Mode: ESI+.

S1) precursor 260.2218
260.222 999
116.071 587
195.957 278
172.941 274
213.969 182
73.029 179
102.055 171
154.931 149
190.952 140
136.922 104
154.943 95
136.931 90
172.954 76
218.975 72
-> Likely CCCCCCCCCCNC(C(=O)O)C(C)O or a close isomer (C14H29NO3, [M+H]+). Retention 268 s.

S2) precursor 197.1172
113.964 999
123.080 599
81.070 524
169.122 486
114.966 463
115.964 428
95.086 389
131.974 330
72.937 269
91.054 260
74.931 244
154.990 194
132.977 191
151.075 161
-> Best ion formula, uncertain: C11H17O3+. This spectrum alone may not be enough to confirm it. Much of the strong signal is not assigned to this ion. Retention 268 s.

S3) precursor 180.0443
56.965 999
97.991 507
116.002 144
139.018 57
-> Likely calcium adduct ion: CaC6H10N3O+. Retention 269 s.

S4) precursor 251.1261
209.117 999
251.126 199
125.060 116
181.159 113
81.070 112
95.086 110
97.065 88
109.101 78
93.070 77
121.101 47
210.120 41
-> C12H20NaO4+; most likely C12H20O4 as [M+Na]+. No structure assigned. A better scan would help confirm this. Retention 269 s.
Peaks: 81.070 C6H9+ loss of C6H11NaO4; 93.070 C7H9+ loss of C5H11NaO4; 95.086 C7H11+ loss of C5H9NaO4; 97.065 C6H9O+ loss of C6H11NaO3; 109.101 C8H13+ loss of C4H7NaO4; 121.101 C9H13+ loss of C3H7NaO4; 125.060 C7H9O2+ loss of C5H11NaO2; 209.117 C12H17O3+ loss of H3NaO; 251.126 C12H20NaO4+ (precursor)

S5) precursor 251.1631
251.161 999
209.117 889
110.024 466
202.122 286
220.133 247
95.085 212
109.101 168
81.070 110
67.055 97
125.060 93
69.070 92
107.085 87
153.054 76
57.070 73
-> Mass differences fit C3H6 to 209.117. Fragments with one fitting formula: 153.054 C8H9O3+, 125.060 C7H9O2+, 109.101 C8H13+, 107.085 C8H11+, 95.085 C7H11+, 81.070 C6H9+, 69.070 C5H9+, 67.055 C5H7+, 57.070 C4H9+. Retention 270 s.

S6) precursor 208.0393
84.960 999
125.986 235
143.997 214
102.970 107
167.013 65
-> Likely calcium adduct ion: CaC7H10N3O2+. Retention 271 s.

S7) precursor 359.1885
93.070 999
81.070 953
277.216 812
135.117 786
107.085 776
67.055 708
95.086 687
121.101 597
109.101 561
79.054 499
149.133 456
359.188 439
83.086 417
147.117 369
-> Fragments with one fitting formula: 149.133 C11H17+, 147.117 C11H15+, 135.117 C10H15+, 121.101 C9H13+, 109.101 C8H13+, 107.085 C8H11+, 95.086 C7H11+, 93.070 C7H9+, 83.086 C6H11+, 81.070 C6H9+, 79.054 C6H7+, 67.055 C5H7+. Formula candidates: C18H31O5S+, score 0.43. Retention 272 s.

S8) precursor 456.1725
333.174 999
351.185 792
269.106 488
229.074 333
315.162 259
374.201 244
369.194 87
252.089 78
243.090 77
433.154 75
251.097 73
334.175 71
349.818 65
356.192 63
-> Formula candidates: C18H34NO8S2+, score 0.09. Retention 272 s.

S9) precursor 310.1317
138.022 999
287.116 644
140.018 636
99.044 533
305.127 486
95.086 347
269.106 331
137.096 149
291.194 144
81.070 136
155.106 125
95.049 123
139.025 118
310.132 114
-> Best ion formula, uncertain: C15H21ClN3O2+. This spectrum alone may not be enough to confirm it. Retention 273 s.
Peaks: 81.070 C6H9+; 95.049 C6H7O+; 95.086 C7H11+; 99.044 C5H7O2+; 137.096 C9H13O+ loss of C6H8ClN3O; 155.106 C9H15O2+ loss of C6H6ClN3; 269.106 C13H18ClN2O2+ loss of C2H3N; 310.132 C15H21ClN3O2+ (precursor)

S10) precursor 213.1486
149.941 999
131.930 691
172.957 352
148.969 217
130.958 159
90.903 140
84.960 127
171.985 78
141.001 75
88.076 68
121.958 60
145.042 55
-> Composition C12H21O3+; not identified further. A better scan would help confirm this. Much of the strong signal is not assigned to this ion. Retention 273 s.

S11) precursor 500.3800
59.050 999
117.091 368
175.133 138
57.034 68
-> Likely PPG (8), CC(O)COC(C)COC(C)COC(C)COC(C)COC(C)COC(C)COC(C)CO (C24H50O9, [M+NH4]+). Retention 276 s.
Structure candidates for C24H50O9 [M+NH4]+, most likely first: PPG (8), CC(O)COC(C)COC(C)COC(C)COC(C)COC(C)COC(C)COC(C)CO 0.72; CC(O)COC(C)COC(C)COC(C)COCC(C)OCC(C)OCC(C)OCC(C)O 0.06; something else 0.22
Peaks: 57.034 C3H5O+; 59.050 C3H7O+; 117.091 C6H13O2+; 175.133 C9H19O3+

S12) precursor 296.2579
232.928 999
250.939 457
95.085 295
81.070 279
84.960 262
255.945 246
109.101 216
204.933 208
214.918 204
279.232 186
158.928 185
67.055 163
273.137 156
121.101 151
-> Best ion formula, uncertain: C18H34NO2+. A better scan would help confirm this. Much of the strong signal is not assigned to this ion. Retention 278 s.

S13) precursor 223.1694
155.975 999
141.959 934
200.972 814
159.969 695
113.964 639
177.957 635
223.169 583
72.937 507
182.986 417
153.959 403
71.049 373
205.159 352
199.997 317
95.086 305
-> Best ion formula, uncertain: C14H23O2+. Much of the strong signal is not assigned to this ion. Retention 278 s.

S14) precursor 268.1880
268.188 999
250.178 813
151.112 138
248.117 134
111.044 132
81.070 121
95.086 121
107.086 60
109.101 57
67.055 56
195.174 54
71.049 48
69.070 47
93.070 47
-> Mass differences fit H2O to 250.178. Fragments with one fitting formula: 71.049 C4H7O+, 69.070 C5H9+, 67.055 C5H7+. Formula candidates: C13H27NNaO3+, score 0.38. Retention 280 s.

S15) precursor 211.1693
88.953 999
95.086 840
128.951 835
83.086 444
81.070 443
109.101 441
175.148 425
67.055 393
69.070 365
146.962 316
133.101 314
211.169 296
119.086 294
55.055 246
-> Composition C13H23O2+; not identified further. Retention 280 s.
Peaks: 55.055 C4H7+ loss of C9H16O2; 67.055 C5H7+ loss of C8H16O2; 69.070 C5H9+ loss of C8H14O2; 81.070 C6H9+ loss of C7H14O2; 83.086 C6H11+ loss of C7H12O2; 95.086 C7H11+ loss of C6H12O2; 109.101 C8H13+ loss of C5H10O2; 133.101 C10H13+ loss of C3H10O2; 175.148 C13H19+ loss of 2 H2O; 211.169 C13H23O2+ (precursor)

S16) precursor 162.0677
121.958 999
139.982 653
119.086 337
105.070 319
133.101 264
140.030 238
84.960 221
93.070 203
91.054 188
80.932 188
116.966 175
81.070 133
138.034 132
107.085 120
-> Fragments with one fitting formula: 105.070 C8H9+, 93.070 C7H9+, 91.054 C7H7+, 81.070 C6H9+. Commonly read as 91.054 (benzyl or tropylium), though other structures fit. Retention 281 s.

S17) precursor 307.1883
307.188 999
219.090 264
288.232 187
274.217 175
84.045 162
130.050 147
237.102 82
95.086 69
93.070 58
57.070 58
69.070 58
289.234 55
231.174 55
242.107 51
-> Composition C16H28NaO4+; not identified further. Another ion of the same compound would help confirm this. Retention 281 s.

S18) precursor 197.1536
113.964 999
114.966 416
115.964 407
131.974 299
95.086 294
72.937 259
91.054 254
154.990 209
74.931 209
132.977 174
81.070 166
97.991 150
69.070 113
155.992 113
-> Best ion formula, uncertain: C12H21O2+. Much of the strong signal is not assigned to this ion. Retention 281 s.

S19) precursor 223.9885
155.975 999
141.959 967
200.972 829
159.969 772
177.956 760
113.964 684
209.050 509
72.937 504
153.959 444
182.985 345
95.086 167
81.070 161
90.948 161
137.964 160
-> Reads as inorganic or metal-containing ion. Retention 281 s.

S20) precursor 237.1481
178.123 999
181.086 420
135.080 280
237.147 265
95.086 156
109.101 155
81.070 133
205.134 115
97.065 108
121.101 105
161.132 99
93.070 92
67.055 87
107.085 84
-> Composition C14H21O3+; not identified further. Retention 282 s.
Peaks: 67.055 C5H7+ loss of C9H14O3; 81.070 C6H9+ loss of C8H12O3; 93.070 C7H9+ loss of C7H12O3; 95.086 C7H11+ loss of C7H10O3; 97.065 C6H9O+ loss of C8H12O2; 107.085 C8H11+ loss of C6H10O3; 109.101 C8H13+ loss of C6H8O3; 121.101 C9H13+ loss of C5H8O3; 135.080 C9H11O+ loss of C5H10O2; 161.132 C12H17+ loss of C2H4O3; 181.086 C10H13O3+ loss of C4H8; 237.147 C14H21O3+ (precursor)

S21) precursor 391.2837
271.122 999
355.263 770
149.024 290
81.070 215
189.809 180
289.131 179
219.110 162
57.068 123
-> C24H39O4+; most likely C24H38O4 as [M+H]+. No structure assigned. Much of the strong signal is not assigned to this ion. Retention 282 s.

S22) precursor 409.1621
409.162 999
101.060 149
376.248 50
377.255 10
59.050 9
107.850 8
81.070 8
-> Fragments with one fitting formula: 101.060 C5H9O2+, 81.070 C6H9+, 59.050 C3H7O+. Retention 282 s.

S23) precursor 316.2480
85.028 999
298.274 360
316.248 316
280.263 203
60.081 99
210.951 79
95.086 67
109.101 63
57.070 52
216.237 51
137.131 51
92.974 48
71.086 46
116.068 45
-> Composition C17H34NO4+; not identified further. A better scan would help confirm this. Retention 282 s.
Peaks: 57.070 C4H9+; 60.081 C3H10N+; 71.086 C5H11+; 85.028 C4H5O2+; 95.086 C7H11+; 109.101 C8H13+; 316.248 C17H34NO4+ (precursor)

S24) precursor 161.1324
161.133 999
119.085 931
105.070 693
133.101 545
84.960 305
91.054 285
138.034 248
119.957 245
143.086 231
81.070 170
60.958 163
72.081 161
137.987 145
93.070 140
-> Composition C12H17+; not identified further. A better scan would help confirm this. Retention 283 s.
Peaks: 81.070 C6H9+ loss of C6H8; 91.054 C7H7+ loss of C5H10; 93.070 C7H9+ loss of C5H8; 105.070 C8H9+ loss of C4H8; 119.085 C9H11+ loss of C3H6; 133.101 C10H13+ loss of C2H4; 161.133 C12H17+ (precursor)

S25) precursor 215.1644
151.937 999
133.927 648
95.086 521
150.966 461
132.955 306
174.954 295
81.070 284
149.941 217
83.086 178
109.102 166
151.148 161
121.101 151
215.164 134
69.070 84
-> C12H23O3+; most likely C12H22O3 as [M+H]+. No structure assigned. Much of the strong signal is not assigned to this ion. Retention 283 s.

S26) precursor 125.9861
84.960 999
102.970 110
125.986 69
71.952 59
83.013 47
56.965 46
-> Likely calcium adduct ion: CaC3H4NO2+. Retention 285 s.

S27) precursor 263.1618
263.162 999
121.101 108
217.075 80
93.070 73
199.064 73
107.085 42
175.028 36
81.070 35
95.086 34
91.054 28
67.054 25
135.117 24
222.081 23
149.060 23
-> Best ion formula, uncertain: C14H24NaO3+. Retention 286 s.
Peaks: 67.054 C5H7+ loss of C9H17NaO3; 81.070 C6H9+ loss of C8H15NaO3; 91.054 C7H7+ loss of C7H17NaO3; 93.070 C7H9+ loss of C7H15NaO3; 95.086 C7H11+ loss of C7H13NaO3; 107.085 C8H11+ loss of C6H13NaO3; 121.101 C9H13+ loss of C5H11NaO3; 135.117 C10H15+ loss of C4H9NaO3; 263.162 C14H24NaO3+ (precursor)

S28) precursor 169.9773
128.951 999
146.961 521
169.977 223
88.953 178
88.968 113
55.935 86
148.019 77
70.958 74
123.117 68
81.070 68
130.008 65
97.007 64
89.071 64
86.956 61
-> Reads as inorganic or metal-containing ion. Retention 287 s.

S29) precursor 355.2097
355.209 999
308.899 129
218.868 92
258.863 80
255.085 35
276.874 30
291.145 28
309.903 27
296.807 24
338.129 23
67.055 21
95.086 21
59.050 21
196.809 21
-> Fragments with one fitting formula: 95.086 C7H11+, 67.055 C5H7+, 59.050 C3H7O+. Retention 287 s.

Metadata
Source: Mus musculus
Mass spectrometer: Q Exactive
Strain: C57BL/6N
Extract: methanol-water (4:1)
Method: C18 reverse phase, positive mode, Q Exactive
Treatment: sleep deprivation
Material: serum
Study: ONR Primary - plasma
Keywords: sleep, GNPS, plasma, metabolomics
